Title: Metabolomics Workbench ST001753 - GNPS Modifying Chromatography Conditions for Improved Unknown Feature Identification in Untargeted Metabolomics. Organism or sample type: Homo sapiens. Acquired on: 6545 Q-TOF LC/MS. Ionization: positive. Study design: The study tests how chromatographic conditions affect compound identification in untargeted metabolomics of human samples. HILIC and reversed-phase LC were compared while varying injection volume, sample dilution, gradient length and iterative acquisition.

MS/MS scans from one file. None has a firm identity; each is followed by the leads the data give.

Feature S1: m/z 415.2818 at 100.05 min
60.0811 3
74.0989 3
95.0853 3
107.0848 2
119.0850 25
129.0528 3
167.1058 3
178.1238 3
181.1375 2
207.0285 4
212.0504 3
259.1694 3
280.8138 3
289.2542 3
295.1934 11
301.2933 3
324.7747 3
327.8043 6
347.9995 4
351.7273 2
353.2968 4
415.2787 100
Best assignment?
Ion formula probably C24H40NaO4+. Another ion of the same compound would help confirm this.

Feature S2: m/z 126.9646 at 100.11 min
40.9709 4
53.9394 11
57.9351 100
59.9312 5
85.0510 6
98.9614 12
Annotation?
Likely inorganic or metal-containing ion.

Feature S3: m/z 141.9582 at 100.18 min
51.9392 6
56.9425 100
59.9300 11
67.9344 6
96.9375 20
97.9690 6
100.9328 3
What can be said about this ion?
Likely inorganic or metal-containing ion.

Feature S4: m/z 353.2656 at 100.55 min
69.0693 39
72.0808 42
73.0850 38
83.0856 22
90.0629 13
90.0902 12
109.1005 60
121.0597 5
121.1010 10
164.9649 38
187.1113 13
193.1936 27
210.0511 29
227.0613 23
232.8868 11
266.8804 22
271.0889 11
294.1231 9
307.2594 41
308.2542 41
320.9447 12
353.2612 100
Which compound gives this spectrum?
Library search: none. Formula: undetermined. Losses from the precursor: CH2O2 to 307.2594. By mass alone: 121.1010 C9H13+, 109.1005 C8H13+, 90.0902 C4H12NO+, 83.0856 C6H11+, 72.0808 C4H10N+, 69.0693 C5H9+.

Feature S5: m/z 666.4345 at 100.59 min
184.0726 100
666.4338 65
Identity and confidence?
Likely the lipid PC 25:1;O2 (C33H64NO10P, [M+H]+).
Annotated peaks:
- m/z 184.0726 C5H15NO4P+
- m/z 666.4338 C33H65NO10P+ (precursor)

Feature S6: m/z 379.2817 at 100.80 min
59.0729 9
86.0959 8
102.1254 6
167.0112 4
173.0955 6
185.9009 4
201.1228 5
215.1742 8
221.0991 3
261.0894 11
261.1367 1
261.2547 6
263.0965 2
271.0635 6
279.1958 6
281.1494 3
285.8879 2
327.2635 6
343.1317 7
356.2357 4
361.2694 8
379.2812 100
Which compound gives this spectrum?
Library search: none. Formula: undetermined. Losses from the precursor: H2O to 361.2694. By mass alone: 86.0959 C5H12N+. Possible markers: 86.0959 (leucine or isoleucine immonium).

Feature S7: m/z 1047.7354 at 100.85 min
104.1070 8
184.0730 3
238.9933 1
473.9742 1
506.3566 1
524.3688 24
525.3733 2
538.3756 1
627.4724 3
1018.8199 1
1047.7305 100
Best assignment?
The ion is C52H109N2O14P2+.

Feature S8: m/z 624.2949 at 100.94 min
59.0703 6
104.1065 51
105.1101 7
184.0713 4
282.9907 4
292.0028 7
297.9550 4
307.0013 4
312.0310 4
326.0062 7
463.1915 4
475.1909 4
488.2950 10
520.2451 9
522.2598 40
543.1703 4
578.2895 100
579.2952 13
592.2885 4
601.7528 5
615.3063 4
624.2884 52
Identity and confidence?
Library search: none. Formula: undetermined. Losses from the precursor: CH2O2 to 578.2895. By mass alone: 104.1065 C5H14NO+. Possible markers: 104.1065 (choline).
